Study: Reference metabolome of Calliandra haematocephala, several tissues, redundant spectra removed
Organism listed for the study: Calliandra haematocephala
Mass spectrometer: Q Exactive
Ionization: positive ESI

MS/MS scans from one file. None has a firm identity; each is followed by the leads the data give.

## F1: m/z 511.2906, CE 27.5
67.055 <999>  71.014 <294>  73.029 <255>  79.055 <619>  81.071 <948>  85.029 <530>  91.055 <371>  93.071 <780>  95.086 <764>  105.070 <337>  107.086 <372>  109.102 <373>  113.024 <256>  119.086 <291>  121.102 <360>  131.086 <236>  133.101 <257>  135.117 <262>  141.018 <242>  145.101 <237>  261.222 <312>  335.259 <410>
Ion formula probably C27H43O9+.
Peak formulas, by exact mass: 67.055 C5H7+ | 71.014 C3H3O2+ | 73.029 C3H5O2+ | 79.055 C6H7+ | 81.071 C6H9+ | 85.029 C4H5O2+ | 91.055 C7H7+ | 93.071 C7H9+ | 95.086 C7H11+ | 105.070 C8H9+ | 107.086 C8H11+ | 109.102 C8H13+ | 113.024 C5H5O3+ | 119.086 C9H11+ | 121.102 C9H13+ | 131.086 C10H11+ | 133.101 C10H13+ | 135.117 C10H15+ | 141.018 C6H5O4+ | 145.101 C11H13+ | 261.222 C18H29O+ | 335.259 C21H35O3+

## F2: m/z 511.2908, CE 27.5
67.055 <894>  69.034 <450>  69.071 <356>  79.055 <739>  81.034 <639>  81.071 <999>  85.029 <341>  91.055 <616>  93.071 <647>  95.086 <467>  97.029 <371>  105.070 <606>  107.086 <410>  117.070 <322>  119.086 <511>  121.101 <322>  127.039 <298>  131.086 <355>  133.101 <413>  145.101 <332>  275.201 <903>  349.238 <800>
Ion formula probably C27H43O9+.
Peak formulas, by exact mass: 67.055 C5H7+ | 69.034 C4H5O+ | 69.071 C5H9+ | 79.055 C6H7+ | 81.034 C5H5O+ | 81.071 C6H9+ | 85.029 C4H5O2+ | 91.055 C7H7+ | 93.071 C7H9+ | 95.086 C7H11+ | 97.029 C5H5O2+ | 105.070 C8H9+ | 107.086 C8H11+ | 117.070 C9H9+ | 119.086 C9H11+ | 121.101 C9H13+ | 127.039 C6H7O3+ | 131.086 C10H11+ | 133.101 C10H13+ | 145.101 C11H13+ | 275.201 C18H27O2+ | 349.238 C21H33O4+

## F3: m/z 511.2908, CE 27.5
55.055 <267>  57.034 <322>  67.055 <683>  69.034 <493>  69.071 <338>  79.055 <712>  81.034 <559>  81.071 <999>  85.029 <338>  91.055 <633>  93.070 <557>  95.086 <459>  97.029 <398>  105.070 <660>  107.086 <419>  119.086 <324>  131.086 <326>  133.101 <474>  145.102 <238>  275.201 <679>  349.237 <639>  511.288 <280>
Ion formula probably C27H43O9+.
Peak formulas, by exact mass: 55.055 C4H7+ | 57.034 C3H5O+ | 67.055 C5H7+ | 69.034 C4H5O+ | 69.071 C5H9+ | 79.055 C6H7+ | 81.034 C5H5O+ | 81.071 C6H9+ | 85.029 C4H5O2+ | 91.055 C7H7+ | 93.070 C7H9+ | 95.086 C7H11+ | 97.029 C5H5O2+ | 105.070 C8H9+ | 107.086 C8H11+ | 119.086 C9H11+ | 131.086 C10H11+ | 133.101 C10H13+ | 145.102 C11H13+ | 275.201 C18H27O2+ | 349.237 C21H33O4+ | 511.288 C27H43O9+ (precursor)

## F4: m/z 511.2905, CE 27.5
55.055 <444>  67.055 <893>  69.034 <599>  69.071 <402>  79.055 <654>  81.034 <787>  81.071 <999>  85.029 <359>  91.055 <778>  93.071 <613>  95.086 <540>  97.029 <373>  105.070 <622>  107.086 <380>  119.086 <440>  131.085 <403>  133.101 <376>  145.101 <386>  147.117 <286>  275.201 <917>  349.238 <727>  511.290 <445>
Ion formula probably C27H43O9+.
Peak formulas, by exact mass: 55.055 C4H7+ | 67.055 C5H7+ | 69.034 C4H5O+ | 69.071 C5H9+ | 79.055 C6H7+ | 81.034 C5H5O+ | 81.071 C6H9+ | 85.029 C4H5O2+ | 91.055 C7H7+ | 93.071 C7H9+ | 95.086 C7H11+ | 97.029 C5H5O2+ | 105.070 C8H9+ | 107.086 C8H11+ | 119.086 C9H11+ | 131.085 C10H11+ | 133.101 C10H13+ | 145.101 C11H13+ | 147.117 C11H15+ | 275.201 C18H27O2+ | 349.238 C21H33O4+ | 511.290 C27H43O9+ (precursor)

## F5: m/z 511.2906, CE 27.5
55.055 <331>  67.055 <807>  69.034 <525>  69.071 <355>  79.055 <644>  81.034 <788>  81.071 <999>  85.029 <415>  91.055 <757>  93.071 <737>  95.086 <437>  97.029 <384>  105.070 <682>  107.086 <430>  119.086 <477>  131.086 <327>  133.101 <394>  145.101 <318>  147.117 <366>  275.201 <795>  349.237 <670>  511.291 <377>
Ion formula probably C27H43O9+.
Peak formulas, by exact mass: 55.055 C4H7+ | 67.055 C5H7+ | 69.034 C4H5O+ | 69.071 C5H9+ | 79.055 C6H7+ | 81.034 C5H5O+ | 81.071 C6H9+ | 85.029 C4H5O2+ | 91.055 C7H7+ | 93.071 C7H9+ | 95.086 C7H11+ | 97.029 C5H5O2+ | 105.070 C8H9+ | 107.086 C8H11+ | 119.086 C9H11+ | 131.086 C10H11+ | 133.101 C10H13+ | 145.101 C11H13+ | 147.117 C11H15+ | 275.201 C18H27O2+ | 349.237 C21H33O4+ | 511.291 C27H43O9+ (precursor)

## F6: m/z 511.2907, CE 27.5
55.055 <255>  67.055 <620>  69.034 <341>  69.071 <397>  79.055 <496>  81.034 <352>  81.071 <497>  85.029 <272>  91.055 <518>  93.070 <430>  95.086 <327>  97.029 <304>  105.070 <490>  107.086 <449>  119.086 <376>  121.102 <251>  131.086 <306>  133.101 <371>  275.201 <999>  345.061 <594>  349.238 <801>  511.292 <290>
Ion formula probably C27H43O9+.
Peak formulas, by exact mass: 55.055 C4H7+ | 67.055 C5H7+ | 69.034 C4H5O+ | 69.071 C5H9+ | 79.055 C6H7+ | 81.034 C5H5O+ | 81.071 C6H9+ | 85.029 C4H5O2+ | 91.055 C7H7+ | 93.070 C7H9+ | 95.086 C7H11+ | 97.029 C5H5O2+ | 105.070 C8H9+ | 107.086 C8H11+ | 119.086 C9H11+ | 121.102 C9H13+ | 131.086 C10H11+ | 133.101 C10H13+ | 275.201 C18H27O2+ | 349.238 C21H33O4+ | 511.292 C27H43O9+ (precursor)

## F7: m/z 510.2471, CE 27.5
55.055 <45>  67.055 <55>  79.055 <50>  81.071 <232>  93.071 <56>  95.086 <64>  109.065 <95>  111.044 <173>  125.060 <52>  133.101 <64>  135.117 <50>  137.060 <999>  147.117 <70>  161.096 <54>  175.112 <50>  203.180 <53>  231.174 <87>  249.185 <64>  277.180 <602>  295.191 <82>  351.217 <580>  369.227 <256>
Mass differences fit C2H8NO4P to 369.227. By mass alone: 147.117 C11H15+, 133.101 C10H13+, 125.060 C7H9O2+, 111.044 C6H7O2+, 109.065 C7H9O+, 95.086 C7H11+, 93.071 C7H9+. Formula candidates: C22H41NO10P+, score 0.12. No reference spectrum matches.

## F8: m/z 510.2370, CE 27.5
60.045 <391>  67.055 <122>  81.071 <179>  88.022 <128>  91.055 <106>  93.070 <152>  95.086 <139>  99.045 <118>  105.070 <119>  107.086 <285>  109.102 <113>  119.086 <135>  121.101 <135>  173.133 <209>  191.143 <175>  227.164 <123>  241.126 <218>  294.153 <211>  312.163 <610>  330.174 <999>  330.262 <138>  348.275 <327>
Ion C22H40NO10S+, likely [M+H]+ of C22H39NO10S; structure open.
Peak formulas, by exact mass: 60.045 C2H6NO+ | 67.055 C5H7+ | 81.071 C6H9+ | 88.022 C3H6NS+ | 91.055 C7H7+ | 93.070 C7H9+ | 95.086 C7H11+ | 99.045 C5H7O2+ | 105.070 C8H9+ | 107.086 C8H11+ | 109.102 C8H13+ | 119.086 C9H11+ | 121.101 C9H13+ | 173.133 C13H17+ | 191.143 C13H19O+ | 227.164 C13H23O3+ | 241.126 C13H21O2S+ | 312.163 C16H26NO3S+ | 330.174 C16H28NO4S+ | 348.275 C18H38NO5+

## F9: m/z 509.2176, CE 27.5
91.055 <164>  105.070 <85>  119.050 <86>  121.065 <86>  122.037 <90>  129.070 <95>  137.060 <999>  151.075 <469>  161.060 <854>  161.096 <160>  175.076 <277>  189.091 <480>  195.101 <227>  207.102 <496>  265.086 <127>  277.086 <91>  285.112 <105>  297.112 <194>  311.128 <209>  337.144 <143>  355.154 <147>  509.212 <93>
Ion C29H33O8+, likely [M+H]+ of C29H32O8; structure open.
Peak formulas, by exact mass: 91.055 C7H7+ | 105.070 C8H9+ | 119.050 C8H7O+ | 121.065 C8H9O+ | 129.070 C10H9+ | 137.060 C8H9O2+ | 151.075 C9H11O2+ | 161.060 C10H9O2+ | 161.096 C11H13O+ | 175.076 C11H11O2+ | 189.091 C12H13O2+ | 195.101 C11H15O3+ | 207.102 C12H15O3+ | 265.086 C17H13O3+ | 277.086 C18H13O3+ | 285.112 C17H17O4+ | 297.112 C18H17O4+ | 311.128 C19H19O4+ | 337.144 C21H21O4+ | 355.154 C21H23O5+ | 509.212 C29H33O8+ (precursor)

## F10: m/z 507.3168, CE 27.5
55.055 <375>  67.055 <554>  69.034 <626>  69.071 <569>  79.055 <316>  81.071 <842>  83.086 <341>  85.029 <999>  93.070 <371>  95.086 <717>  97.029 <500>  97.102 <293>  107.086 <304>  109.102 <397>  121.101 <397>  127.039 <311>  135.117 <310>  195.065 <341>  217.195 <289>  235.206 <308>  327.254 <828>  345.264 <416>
Ion formula probably C25H47O10+.
Peak formulas, by exact mass: 55.055 C4H7+ | 67.055 C5H7+ | 69.034 C4H5O+ | 69.071 C5H9+ | 79.055 C6H7+ | 81.071 C6H9+ | 83.086 C6H11+ | 85.029 C4H5O2+ | 93.070 C7H9+ | 95.086 C7H11+ | 97.029 C5H5O2+ | 97.102 C7H13+ | 107.086 C8H11+ | 109.102 C8H13+ | 121.101 C9H13+ | 127.039 C6H7O3+ | 135.117 C10H15+ | 195.065 C10H11O4+ | 217.195 C16H25+ | 235.206 C16H27O+ | 327.254 C19H35O4+ | 345.264 C19H37O5+

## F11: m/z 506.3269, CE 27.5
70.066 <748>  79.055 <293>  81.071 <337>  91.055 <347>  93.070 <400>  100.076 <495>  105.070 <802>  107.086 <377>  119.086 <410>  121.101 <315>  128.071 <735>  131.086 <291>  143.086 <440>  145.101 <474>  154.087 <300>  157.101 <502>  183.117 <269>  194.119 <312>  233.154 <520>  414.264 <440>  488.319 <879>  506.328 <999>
Ion formula probably C32H44NO4+.
Peak formulas, by exact mass: 70.066 C4H8N+ | 79.055 C6H7+ | 81.071 C6H9+ | 91.055 C7H7+ | 93.070 C7H9+ | 100.076 C5H10NO+ | 105.070 C8H9+ | 107.086 C8H11+ | 119.086 C9H11+ | 121.101 C9H13+ | 128.071 C6H10NO2+ | 131.086 C10H11+ | 143.086 C11H11+ | 145.101 C11H13+ | 154.087 C8H12NO2+ | 157.101 C12H13+ | 183.117 C14H15+ | 194.119 C11H16NO2+ | 233.154 C15H21O2+ | 414.264 C25H36NO4+ (loss of C7H8) | 506.328 C32H44NO4+ (precursor)

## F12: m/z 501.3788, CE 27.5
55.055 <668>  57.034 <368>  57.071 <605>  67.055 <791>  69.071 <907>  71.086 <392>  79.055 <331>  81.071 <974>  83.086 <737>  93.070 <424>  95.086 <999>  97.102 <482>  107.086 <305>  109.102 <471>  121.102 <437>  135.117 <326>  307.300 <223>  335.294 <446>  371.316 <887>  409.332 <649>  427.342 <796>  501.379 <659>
By mass alone: 135.117 C10H15+, 121.102 C9H13+, 109.102 C8H13+, 107.086 C8H11+, 97.102 C7H13+, 95.086 C7H11+, 93.070 C7H9+. Formula: undetermined. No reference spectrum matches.

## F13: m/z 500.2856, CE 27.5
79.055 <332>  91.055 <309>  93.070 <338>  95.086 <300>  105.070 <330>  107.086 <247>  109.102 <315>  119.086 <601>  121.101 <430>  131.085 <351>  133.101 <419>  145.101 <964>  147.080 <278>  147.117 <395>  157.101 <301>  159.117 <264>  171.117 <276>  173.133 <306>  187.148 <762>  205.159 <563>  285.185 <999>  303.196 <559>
Ion C25H42NO9+, likely [M+NH4]+ of C25H38O9; structure open.
Peak formulas, by exact mass: 79.055 C6H7+ | 91.055 C7H7+ | 93.070 C7H9+ | 95.086 C7H11+ | 105.070 C8H9+ | 107.086 C8H11+ | 109.102 C8H13+ | 119.086 C9H11+ | 121.101 C9H13+ | 131.085 C10H11+ | 133.101 C10H13+ | 145.101 C11H13+ | 147.080 C10H11O+ | 147.117 C11H15+ | 157.101 C12H13+ | 159.117 C12H15+ | 171.117 C13H15+ | 173.133 C13H17+ | 187.148 C14H19+ | 205.159 C14H21O+ | 303.196 C19H27O3+

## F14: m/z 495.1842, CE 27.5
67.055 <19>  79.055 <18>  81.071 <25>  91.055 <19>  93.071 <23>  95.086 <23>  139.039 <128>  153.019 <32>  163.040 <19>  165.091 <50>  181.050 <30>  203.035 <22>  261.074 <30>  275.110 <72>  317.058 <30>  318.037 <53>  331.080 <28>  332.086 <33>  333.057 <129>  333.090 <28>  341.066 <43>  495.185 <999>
By mass alone: 139.039 C7H7O3+, 95.086 C7H11+. Formula: undetermined. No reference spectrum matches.

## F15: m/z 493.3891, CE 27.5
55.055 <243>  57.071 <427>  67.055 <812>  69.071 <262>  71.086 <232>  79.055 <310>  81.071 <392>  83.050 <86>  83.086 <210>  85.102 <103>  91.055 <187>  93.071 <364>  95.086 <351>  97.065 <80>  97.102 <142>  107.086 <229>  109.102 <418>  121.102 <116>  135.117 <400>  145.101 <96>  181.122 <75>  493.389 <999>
Ion formula probably C30H53O5+.
Peak formulas, by exact mass: 55.055 C4H7+ | 57.071 C4H9+ | 67.055 C5H7+ | 69.071 C5H9+ | 71.086 C5H11+ | 79.055 C6H7+ | 81.071 C6H9+ | 83.050 C5H7O+ | 83.086 C6H11+ | 85.102 C6H13+ | 91.055 C7H7+ | 93.071 C7H9+ | 95.086 C7H11+ | 97.065 C6H9O+ | 97.102 C7H13+ | 107.086 C8H11+ | 109.102 C8H13+ | 121.102 C9H13+ | 135.117 C10H15+ | 145.101 C11H13+ | 181.122 C11H17O2+ | 493.389 C30H53O5+ (precursor)

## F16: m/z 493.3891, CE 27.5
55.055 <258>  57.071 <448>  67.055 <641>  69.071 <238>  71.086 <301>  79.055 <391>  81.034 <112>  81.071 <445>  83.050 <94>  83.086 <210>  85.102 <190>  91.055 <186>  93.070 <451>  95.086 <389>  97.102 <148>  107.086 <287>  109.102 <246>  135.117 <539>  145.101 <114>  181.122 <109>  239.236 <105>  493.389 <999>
Ion formula probably C30H53O5+.
Peak formulas, by exact mass: 55.055 C4H7+ | 57.071 C4H9+ | 67.055 C5H7+ | 69.071 C5H9+ | 71.086 C5H11+ | 79.055 C6H7+ | 81.034 C5H5O+ | 81.071 C6H9+ | 83.050 C5H7O+ | 83.086 C6H11+ | 85.102 C6H13+ | 91.055 C7H7+ | 93.070 C7H9+ | 95.086 C7H11+ | 97.102 C7H13+ | 107.086 C8H11+ | 109.102 C8H13+ | 135.117 C10H15+ | 145.101 C11H13+ | 181.122 C11H17O2+ | 239.236 C16H31O+ | 493.389 C30H53O5+ (precursor)

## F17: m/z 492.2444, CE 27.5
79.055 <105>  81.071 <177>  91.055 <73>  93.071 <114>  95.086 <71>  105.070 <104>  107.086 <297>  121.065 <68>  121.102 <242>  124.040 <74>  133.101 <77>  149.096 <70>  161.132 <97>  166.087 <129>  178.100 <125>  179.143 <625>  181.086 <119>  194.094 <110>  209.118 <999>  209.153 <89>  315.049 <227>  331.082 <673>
By mass alone: 166.087 C9H12NO2+, 161.132 C12H17+, 149.096 C10H13O+, 133.101 C10H13+, 124.040 C6H6NO2+, 121.102 C9H13+, 121.065 C8H9O+, 107.086 C8H11+, 105.070 C8H9+, 95.086 C7H11+, 93.071 C7H9+. Formula: undetermined. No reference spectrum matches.

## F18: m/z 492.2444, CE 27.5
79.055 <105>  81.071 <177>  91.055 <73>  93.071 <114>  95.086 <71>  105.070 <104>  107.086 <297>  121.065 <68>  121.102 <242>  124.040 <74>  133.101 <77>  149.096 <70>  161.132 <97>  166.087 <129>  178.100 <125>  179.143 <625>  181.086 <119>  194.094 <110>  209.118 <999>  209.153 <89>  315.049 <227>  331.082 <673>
By mass alone: 166.087 C9H12NO2+, 161.132 C12H17+, 149.096 C10H13O+, 133.101 C10H13+, 124.040 C6H6NO2+, 121.102 C9H13+, 121.065 C8H9O+, 107.086 C8H11+, 105.070 C8H9+, 95.086 C7H11+, 93.071 C7H9+. Formula: undetermined. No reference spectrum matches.

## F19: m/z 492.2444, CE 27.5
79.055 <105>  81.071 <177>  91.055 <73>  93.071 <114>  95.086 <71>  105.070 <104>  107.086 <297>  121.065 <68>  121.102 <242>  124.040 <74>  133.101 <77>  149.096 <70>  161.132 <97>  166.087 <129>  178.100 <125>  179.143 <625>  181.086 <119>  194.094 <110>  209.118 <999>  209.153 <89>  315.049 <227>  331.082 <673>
By mass alone: 166.087 C9H12NO2+, 161.132 C12H17+, 149.096 C10H13O+, 133.101 C10H13+, 124.040 C6H6NO2+, 121.102 C9H13+, 121.065 C8H9O+, 107.086 C8H11+, 105.070 C8H9+, 95.086 C7H11+, 93.071 C7H9+. Formula: undetermined. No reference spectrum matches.

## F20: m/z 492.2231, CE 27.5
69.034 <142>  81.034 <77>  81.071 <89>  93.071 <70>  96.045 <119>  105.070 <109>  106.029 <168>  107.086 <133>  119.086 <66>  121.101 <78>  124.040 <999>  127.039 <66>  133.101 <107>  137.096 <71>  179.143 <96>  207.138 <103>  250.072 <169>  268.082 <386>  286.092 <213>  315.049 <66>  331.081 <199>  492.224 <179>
Ion formula probably C25H34NO9+.
Peak formulas, by exact mass: 69.034 C4H5O+ | 81.034 C5H5O+ | 81.071 C6H9+ | 93.071 C7H9+ | 96.045 C5H6NO+ | 105.070 C8H9+ | 106.029 C6H4NO+ | 107.086 C8H11+ | 119.086 C9H11+ | 121.101 C9H13+ | 124.040 C6H6NO2+ | 127.039 C6H7O3+ | 133.101 C10H13+ | 137.096 C9H13O+ | 179.143 C12H19O+ | 207.138 C13H19O2+ | 250.072 C12H12NO5+ | 268.082 C12H14NO6+ | 286.092 C12H16NO7+ | 331.081 C17H15O7+ | 492.224 C25H34NO9+ (precursor)

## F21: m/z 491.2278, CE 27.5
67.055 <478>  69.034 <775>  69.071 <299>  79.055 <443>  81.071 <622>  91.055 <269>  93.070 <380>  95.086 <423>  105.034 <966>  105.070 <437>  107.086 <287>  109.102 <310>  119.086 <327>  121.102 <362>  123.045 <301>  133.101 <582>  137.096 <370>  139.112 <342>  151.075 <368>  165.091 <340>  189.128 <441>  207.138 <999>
Ion formula probably C26H35O9+.
Peak formulas, by exact mass: 67.055 C5H7+ | 69.034 C4H5O+ | 69.071 C5H9+ | 79.055 C6H7+ | 81.071 C6H9+ | 91.055 C7H7+ | 93.070 C7H9+ | 95.086 C7H11+ | 105.034 C7H5O+ | 105.070 C8H9+ | 107.086 C8H11+ | 109.102 C8H13+ | 119.086 C9H11+ | 121.102 C9H13+ | 123.045 C7H7O2+ | 133.101 C10H13+ | 137.096 C9H13O+ | 139.112 C9H15O+ | 151.075 C9H11O2+ | 165.091 C10H13O2+ | 189.128 C13H17O+ | 207.138 C13H19O2+

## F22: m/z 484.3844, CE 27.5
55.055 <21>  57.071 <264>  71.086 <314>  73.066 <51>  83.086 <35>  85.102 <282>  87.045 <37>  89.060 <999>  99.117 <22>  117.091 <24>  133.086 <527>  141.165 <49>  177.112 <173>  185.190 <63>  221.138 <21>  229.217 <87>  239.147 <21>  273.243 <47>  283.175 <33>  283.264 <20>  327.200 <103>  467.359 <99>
[M+NH4]+ of C24H50O8; a weak lead is CCCCCCCCCCOCCOCCOCCOCCOCCOCCOCCO or something close to it.
Peak formulas, by exact mass: 57.071 C4H9+ | 71.086 C5H11+ | 73.066 C4H9O+ | 85.102 C6H13+ | 89.060 C4H9O2+ | 133.086 C6H13O3+ | 141.165 C10H21+ | 177.112 C8H17O4+ | 185.190 C12H25O+ | 229.217 C14H29O2+ | 467.359 C24H51O8+ (loss of NH3)
Structure candidates for C24H50O8 [M+NH4]+, most likely first: CCCCCCCCCCOCCOCCOCCOCCOCCOCCOCCO 0.68 | something else 0.32
